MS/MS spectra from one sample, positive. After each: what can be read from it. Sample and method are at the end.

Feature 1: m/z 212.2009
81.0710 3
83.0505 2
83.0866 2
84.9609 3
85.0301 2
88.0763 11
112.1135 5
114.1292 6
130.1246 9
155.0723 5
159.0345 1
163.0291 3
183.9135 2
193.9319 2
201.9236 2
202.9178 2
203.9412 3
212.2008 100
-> C13H26NO+; most likely C13H25NO as [M+H]+. No structure assigned. Confidence 0.87. RT = 93 s.
Assigned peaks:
m/z 212.2008 C13H26NO+ (precursor)
m/z 130.1246 C7H16NO+ (loss of C6H10)
m/z 114.1292 C7H16N+ (loss of C6H10O)
m/z 112.1135 C7H14N+
m/z 88.0763 C4H10NO+
m/z 83.0866 C6H11+
m/z 83.0505 C5H7O+
m/z 81.0710 C6H9+
Possible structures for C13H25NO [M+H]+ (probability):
N-cyclohexyl-N,4-dimethylpentanamide, CC(C)CCC(=O)N(C)C1CCCCC1: 0.11
not listed: 0.89

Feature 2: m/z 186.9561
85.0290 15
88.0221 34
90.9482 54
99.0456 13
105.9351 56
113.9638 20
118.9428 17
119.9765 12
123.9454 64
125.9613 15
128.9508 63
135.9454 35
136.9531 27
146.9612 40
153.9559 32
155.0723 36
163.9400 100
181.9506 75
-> Likely inorganic or metal-containing ion. Confidence 0.80. RT = 93 s

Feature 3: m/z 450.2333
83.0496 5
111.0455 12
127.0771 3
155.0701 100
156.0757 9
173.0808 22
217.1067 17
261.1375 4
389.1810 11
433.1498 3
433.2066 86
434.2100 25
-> Likely 1,4,7,14,17,20-hexaoxacyclohexacosane-8,13,21,26-tetrone, O=C1CCCCC(=O)OCCOCCOC(=O)CCCCC(=O)OCCOCCO1 (C20H32O10, [M+NH4]+). Confidence 0.74. RT = 94 s.
Assigned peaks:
m/z 433.2066 C20H33O10+ (loss of NH3)
m/z 389.1810 C18H29O9+ (loss of C2H7NO)
m/z 217.1067 C10H17O5+
m/z 173.0808 C8H13O4+
m/z 111.0455 C6H7O2+
m/z 83.0496 C5H7O+
Possible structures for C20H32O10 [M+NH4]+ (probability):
1,4,7,14,17,20-hexaoxacyclohexacosane-8,13,21,26-tetrone, O=C1CCCCC(=O)OCCOCCOC(=O)CCCCC(=O)OCCOCCO1: 0.74
not listed: 0.26

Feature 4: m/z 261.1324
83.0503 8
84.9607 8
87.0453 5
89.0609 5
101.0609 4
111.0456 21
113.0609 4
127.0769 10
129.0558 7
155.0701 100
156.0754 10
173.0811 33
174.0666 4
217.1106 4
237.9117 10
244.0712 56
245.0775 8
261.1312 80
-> Tentative composition C12H21O6+. Confidence 0.60. RT = 94 s.
Assigned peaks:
m/z 261.1312 C12H21O6+ (precursor)
m/z 173.0811 C8H13O4+ (loss of C4H8O2)
m/z 129.0558 C6H9O3+
m/z 127.0769 C7H11O2+
m/z 111.0456 C6H7O2+
m/z 89.0609 C4H9O2+
m/z 87.0453 C4H7O2+
m/z 83.0503 C5H7O+
Possible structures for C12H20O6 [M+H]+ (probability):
1,4,7,10-tetraoxacyclohexadecane-11,16-dione, O=C1CCCCC(=O)OCCOCCOCCO1: 0.48
not listed: 0.52

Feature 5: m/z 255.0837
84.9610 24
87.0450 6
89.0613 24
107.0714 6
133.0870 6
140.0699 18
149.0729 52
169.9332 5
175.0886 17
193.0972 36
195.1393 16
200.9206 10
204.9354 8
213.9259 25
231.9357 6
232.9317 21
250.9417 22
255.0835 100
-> Tentative composition C10H16NaO6+. Another ion of the same compound would help confirm this. Some main peaks are unassigned, so the spectrum may be mixed. RT = 94 s

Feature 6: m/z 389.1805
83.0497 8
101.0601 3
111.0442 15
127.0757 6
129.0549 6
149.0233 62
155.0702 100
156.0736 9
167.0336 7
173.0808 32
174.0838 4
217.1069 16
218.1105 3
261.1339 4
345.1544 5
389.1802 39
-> Tentatively 1,4,7,14,17-pentaoxacyclotricosane-8,13,18,23-tetrone, O=C1CCCCC(=O)OCCOC(=O)CCCCC(=O)OCCOCCO1 (C18H28O9, [M+H]+). Confidence 0.65. RT = 95 s.
Assigned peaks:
m/z 389.1802 C18H29O9+ (precursor)
m/z 345.1544 C16H25O8+ (loss of C2H4O)
m/z 261.1339 C12H21O6+
m/z 217.1069 C10H17O5+
m/z 173.0808 C8H13O4+
m/z 167.0336 C8H7O4+
m/z 149.0233 C8H5O3+
m/z 129.0549 C6H9O3+
m/z 127.0757 C7H11O2+
m/z 111.0442 C6H7O2+
m/z 83.0497 C5H7O+
Possible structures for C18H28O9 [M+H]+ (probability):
1,4,7,14,17-pentaoxacyclotricosane-8,13,18,23-tetrone, O=C1CCCCC(=O)OCCOC(=O)CCCCC(=O)OCCOCCO1: 0.65
not listed: 0.35

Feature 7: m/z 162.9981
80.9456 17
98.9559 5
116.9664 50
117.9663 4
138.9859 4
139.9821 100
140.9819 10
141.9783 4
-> Likely inorganic or metal-containing ion. Confidence 0.80. RT = 95 s

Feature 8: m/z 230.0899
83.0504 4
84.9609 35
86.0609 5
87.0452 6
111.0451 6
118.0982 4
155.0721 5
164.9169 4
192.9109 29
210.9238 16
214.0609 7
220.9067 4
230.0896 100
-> Tentative composition C10H13N3NaO2+. Another ion of the same compound would help confirm this. RT = 95 s

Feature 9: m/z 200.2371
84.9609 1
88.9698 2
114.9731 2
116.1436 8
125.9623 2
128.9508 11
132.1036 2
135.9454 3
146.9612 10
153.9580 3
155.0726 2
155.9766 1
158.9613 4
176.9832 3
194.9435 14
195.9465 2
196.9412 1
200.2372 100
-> Tentative composition C13H30N+. A better scan would help confirm this. RT = 96 s

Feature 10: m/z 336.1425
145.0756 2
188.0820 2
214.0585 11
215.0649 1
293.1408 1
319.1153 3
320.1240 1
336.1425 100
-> C16H19N5NaO2+; most likely C16H19N5O2 as [M+Na]+. No structure assigned. Confidence 0.82. RT = 96 s.
Assigned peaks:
m/z 336.1425 C16H19N5NaO2+ (precursor)
m/z 319.1153 C16H16N4NaO2+ (loss of NH3)
m/z 293.1408 C15H18N4NaO+ (loss of HNCO)
m/z 214.0585 C9H9N3NaO2+
m/z 188.0820 C10H10N3O+
m/z 145.0756 C9H9N2+

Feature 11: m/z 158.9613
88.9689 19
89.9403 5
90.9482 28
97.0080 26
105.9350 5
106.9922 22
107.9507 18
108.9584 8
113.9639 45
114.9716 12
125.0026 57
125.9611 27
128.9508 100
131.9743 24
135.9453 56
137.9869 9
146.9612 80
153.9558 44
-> Likely inorganic or metal-containing ion. Confidence 0.80. RT = 97 s

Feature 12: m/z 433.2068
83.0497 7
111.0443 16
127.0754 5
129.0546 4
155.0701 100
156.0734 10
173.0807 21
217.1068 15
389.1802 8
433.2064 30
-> Tentatively 1,4,7,14,17,20-hexaoxacyclohexacosane-8,13,21,26-tetrone, O=C1CCCCC(=O)OCCOCCOC(=O)CCCCC(=O)OCCOCCO1 (C20H32O10, [M+H]+). Confidence 0.67. RT = 97 s.
Assigned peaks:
m/z 433.2064 C20H33O10+ (precursor)
m/z 389.1802 C18H29O9+ (loss of C2H4O)
m/z 217.1068 C10H17O5+
m/z 173.0807 C8H13O4+
m/z 127.0754 C7H11O2+
m/z 111.0443 C6H7O2+
m/z 83.0497 C5H7O+
Possible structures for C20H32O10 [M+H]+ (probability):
1,4,7,14,17,20-hexaoxacyclohexacosane-8,13,21,26-tetrone, O=C1CCCCC(=O)OCCOCCOC(=O)CCCCC(=O)OCCOCCO1: 0.67
not listed: 0.33

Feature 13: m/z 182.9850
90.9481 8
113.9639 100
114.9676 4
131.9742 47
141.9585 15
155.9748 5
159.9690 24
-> Likely inorganic or metal-containing ion. Confidence 0.80. RT = 98 s

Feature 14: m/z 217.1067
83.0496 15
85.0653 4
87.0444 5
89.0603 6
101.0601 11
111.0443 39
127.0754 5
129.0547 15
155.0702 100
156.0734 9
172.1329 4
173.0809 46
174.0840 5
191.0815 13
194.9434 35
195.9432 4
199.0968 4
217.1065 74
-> Tentative composition C10H17O5+. Confidence 0.86. RT = 99 s.
Assigned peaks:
m/z 217.1065 C10H17O5+ (precursor)
m/z 173.0809 C8H13O4+ (loss of C2H4O)
m/z 129.0547 C6H9O3+ (loss of C4H8O2)
m/z 127.0754 C7H11O2+ (loss of C3H6O3)
m/z 111.0443 C6H7O2+
m/z 101.0601 C5H9O2+
m/z 89.0603 C4H9O2+
m/z 87.0444 C4H7O2+
m/z 83.0496 C5H7O+

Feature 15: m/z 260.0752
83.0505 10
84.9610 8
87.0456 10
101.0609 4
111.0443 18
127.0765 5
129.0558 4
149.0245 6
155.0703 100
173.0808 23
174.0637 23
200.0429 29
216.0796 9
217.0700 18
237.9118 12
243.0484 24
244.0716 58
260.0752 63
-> Tentative composition C9H11N5NaO3+. A better scan would help confirm this. Confidence 0.72. RT = 99 s.
Assigned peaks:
m/z 260.0752 C9H11N5NaO3+ (precursor)
m/z 243.0484 C9H8N4NaO3+ (loss of NH3)
m/z 217.0700 C8H10N4NaO2+ (loss of HNCO)
m/z 200.0429 C8H7N3NaO2+ (loss of CH4N2O)
m/z 173.0808 C7H10N4Na+ (loss of C2HNO3)
m/z 129.0558 C6H9O3+
m/z 111.0443 C6H7O2+
m/z 101.0609 C5H9O2+
m/z 87.0456 C4H7O2+
m/z 83.0505 C5H7O+

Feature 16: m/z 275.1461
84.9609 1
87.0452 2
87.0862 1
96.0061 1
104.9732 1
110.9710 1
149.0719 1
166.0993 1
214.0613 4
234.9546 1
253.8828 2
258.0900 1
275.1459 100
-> Tentative composition C11H24NaO6+. Another ion of the same compound would help confirm this. RT = 99 s

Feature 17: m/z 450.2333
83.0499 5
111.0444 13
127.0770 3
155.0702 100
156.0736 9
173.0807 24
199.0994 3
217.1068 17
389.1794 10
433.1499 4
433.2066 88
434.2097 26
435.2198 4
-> Likely 1,4,7,14,17,20-hexaoxacyclohexacosane-8,13,21,26-tetrone, O=C1CCCCC(=O)OCCOCCOC(=O)CCCCC(=O)OCCOCCO1 (C20H32O10, [M+NH4]+). Likely class: Carboxylic acids and derivatives. Confidence 0.74. RT = 100 s.
Assigned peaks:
m/z 433.2066 C20H33O10+ (loss of NH3)
m/z 389.1794 C18H29O9+ (loss of C2H7NO)
m/z 217.1068 C10H17O5+
m/z 173.0807 C8H13O4+
m/z 111.0444 C6H7O2+
m/z 83.0499 C5H7O+
Possible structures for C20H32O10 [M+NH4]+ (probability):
1,4,7,14,17,20-hexaoxacyclohexacosane-8,13,21,26-tetrone, O=C1CCCCC(=O)OCCOCCOC(=O)CCCCC(=O)OCCOCCO1: 0.74
not listed: 0.26

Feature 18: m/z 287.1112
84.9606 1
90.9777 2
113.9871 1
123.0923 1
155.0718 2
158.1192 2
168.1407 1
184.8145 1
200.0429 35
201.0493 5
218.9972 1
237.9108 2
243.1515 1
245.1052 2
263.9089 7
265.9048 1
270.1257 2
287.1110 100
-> C12H16N4NaO3+; most likely C12H16N4O3 as [M+Na]+. No structure assigned. Another ion of the same compound would help confirm this. Confidence 0.78. RT = 100 s.
Assigned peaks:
m/z 287.1110 C12H16N4NaO3+ (precursor)
m/z 245.1052 C12H13N4O2+ (loss of H3NaO)
m/z 200.0429 C8H7N3NaO2+ (loss of C4H9NO)
m/z 123.0923 C7H11N2+

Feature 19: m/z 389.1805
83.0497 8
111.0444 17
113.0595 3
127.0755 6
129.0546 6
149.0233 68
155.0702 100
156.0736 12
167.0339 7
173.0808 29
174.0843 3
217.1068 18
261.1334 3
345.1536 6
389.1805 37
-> Tentatively 1,4,7,14,17-pentaoxacyclotricosane-8,13,18,23-tetrone, O=C1CCCCC(=O)OCCOC(=O)CCCCC(=O)OCCOCCO1 (C18H28O9, [M+H]+). Confidence 0.65. RT = 101 s.
Assigned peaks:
m/z 389.1805 C18H29O9+ (precursor)
m/z 345.1536 C16H25O8+ (loss of C2H4O)
m/z 217.1068 C10H17O5+
m/z 173.0808 C8H13O4+
m/z 167.0339 C8H7O4+
m/z 149.0233 C8H5O3+
m/z 129.0546 C6H9O3+
m/z 127.0755 C7H11O2+
m/z 111.0444 C6H7O2+
m/z 83.0497 C5H7O+
Possible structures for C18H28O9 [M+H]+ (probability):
1,4,7,14,17-pentaoxacyclotricosane-8,13,18,23-tetrone, O=C1CCCCC(=O)OCCOC(=O)CCCCC(=O)OCCOCCO1: 0.65
not listed: 0.35

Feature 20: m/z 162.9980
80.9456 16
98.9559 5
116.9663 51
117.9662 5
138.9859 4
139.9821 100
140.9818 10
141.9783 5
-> Likely inorganic or metal-containing ion. Confidence 0.80. RT = 101 s

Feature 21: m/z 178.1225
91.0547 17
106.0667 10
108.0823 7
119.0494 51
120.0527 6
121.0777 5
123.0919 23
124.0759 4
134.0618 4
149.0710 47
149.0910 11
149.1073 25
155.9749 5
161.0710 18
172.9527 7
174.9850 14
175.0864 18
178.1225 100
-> Tentative composition C11H16NO+. RT = 102 s

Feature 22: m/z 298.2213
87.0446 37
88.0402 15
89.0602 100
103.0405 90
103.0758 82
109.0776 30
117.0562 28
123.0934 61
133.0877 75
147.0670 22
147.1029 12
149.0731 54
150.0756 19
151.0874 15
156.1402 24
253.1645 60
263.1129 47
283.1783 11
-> Tentative composition C13H32NO6+. A better scan would help confirm this. Confidence 0.55. RT = 102 s.
Assigned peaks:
m/z 253.1645 C11H25O6+ (loss of C2H7N)
m/z 156.1402 C9H18NO+
m/z 147.1029 C7H15O3+
m/z 147.0670 C6H11O4+
m/z 117.0562 C5H9O3+
m/z 103.0758 C5H11O2+
m/z 103.0405 C4H7O3+
m/z 89.0602 C4H9O2+
m/z 87.0446 C4H7O2+

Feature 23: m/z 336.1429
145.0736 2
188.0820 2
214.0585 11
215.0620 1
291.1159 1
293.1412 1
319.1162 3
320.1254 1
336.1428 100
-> C16H19N5NaO2+; most likely C16H19N5O2 as [M+Na]+. No structure assigned. Confidence 0.87. RT = 102 s.
Assigned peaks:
m/z 336.1428 C16H19N5NaO2+ (precursor)
m/z 319.1162 C16H16N4NaO2+ (loss of NH3)
m/z 214.0585 C9H9N3NaO2+
m/z 188.0820 C10H10N3O+

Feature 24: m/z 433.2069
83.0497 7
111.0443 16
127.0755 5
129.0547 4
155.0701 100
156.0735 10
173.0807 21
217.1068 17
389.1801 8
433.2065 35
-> Tentatively 1,4,7,14,17,20-hexaoxacyclohexacosane-8,13,21,26-tetrone, O=C1CCCCC(=O)OCCOCCOC(=O)CCCCC(=O)OCCOCCO1 (C20H32O10, [M+H]+). Confidence 0.67. RT = 103 s.
Assigned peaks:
m/z 433.2065 C20H33O10+ (precursor)
m/z 389.1801 C18H29O9+ (loss of C2H4O)
m/z 217.1068 C10H17O5+
m/z 173.0807 C8H13O4+
m/z 129.0547 C6H9O3+
m/z 127.0755 C7H11O2+
m/z 111.0443 C6H7O2+
m/z 83.0497 C5H7O+
Possible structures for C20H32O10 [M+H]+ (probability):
1,4,7,14,17,20-hexaoxacyclohexacosane-8,13,21,26-tetrone, O=C1CCCCC(=O)OCCOCCOC(=O)CCCCC(=O)OCCOCCO1: 0.67
not listed: 0.33

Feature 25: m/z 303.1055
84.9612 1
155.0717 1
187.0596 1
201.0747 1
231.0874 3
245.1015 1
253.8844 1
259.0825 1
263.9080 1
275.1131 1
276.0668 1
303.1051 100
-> Tentative composition C11H20NaO8+. A better scan would help confirm this. Confidence 0.72. RT = 104 s.
Assigned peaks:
m/z 303.1051 C11H20NaO8+ (precursor)
m/z 275.1131 C10H20NaO7+ (loss of CO)
m/z 231.0874 C10H15O6+ (loss of CH5NaO2)

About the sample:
Organism or sample type: Homo sapiens
MS platform: Q Exactive
Study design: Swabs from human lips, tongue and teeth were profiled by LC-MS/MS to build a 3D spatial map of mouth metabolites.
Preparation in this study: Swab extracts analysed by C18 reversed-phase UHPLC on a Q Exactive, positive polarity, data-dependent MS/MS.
Material: mouth swab
Method: C18 RP-UHPLC, Q Exactive, positive mode
Project: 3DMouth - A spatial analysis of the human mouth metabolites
